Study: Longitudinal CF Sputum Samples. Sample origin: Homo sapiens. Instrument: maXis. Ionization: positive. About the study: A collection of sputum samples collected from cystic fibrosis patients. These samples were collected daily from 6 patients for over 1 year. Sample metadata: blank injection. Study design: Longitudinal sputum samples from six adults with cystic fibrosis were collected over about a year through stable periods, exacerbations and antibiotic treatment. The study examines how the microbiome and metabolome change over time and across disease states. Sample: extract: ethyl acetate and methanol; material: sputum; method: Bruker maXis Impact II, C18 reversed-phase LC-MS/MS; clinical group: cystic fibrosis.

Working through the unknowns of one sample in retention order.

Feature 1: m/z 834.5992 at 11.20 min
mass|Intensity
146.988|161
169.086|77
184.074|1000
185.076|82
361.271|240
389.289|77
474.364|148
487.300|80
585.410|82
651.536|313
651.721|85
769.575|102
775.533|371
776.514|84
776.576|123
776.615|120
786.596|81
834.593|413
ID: Fragment formulas: 776.514 C44H75NO8P+, 769.575 C44H82O8P+, 361.271 C23H37O3+, 169.086 C9H13O3+. Probably PC 40:6, C48H84NO8P, as [M+H]+.

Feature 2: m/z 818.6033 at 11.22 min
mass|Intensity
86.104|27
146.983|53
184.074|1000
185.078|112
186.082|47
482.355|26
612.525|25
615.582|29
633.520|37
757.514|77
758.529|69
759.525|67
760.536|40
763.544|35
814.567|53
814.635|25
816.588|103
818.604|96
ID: Tentatively the lipid PC O-40:7 (C48H84NO7P, [M+H]+). This scan alone may not settle the call.

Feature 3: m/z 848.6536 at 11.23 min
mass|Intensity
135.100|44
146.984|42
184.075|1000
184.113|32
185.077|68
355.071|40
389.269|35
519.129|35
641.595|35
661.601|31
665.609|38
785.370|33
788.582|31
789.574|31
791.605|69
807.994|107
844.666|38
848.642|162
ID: Tentatively the lipid PC O-42:6 (C50H90NO7P, [M+H]+).
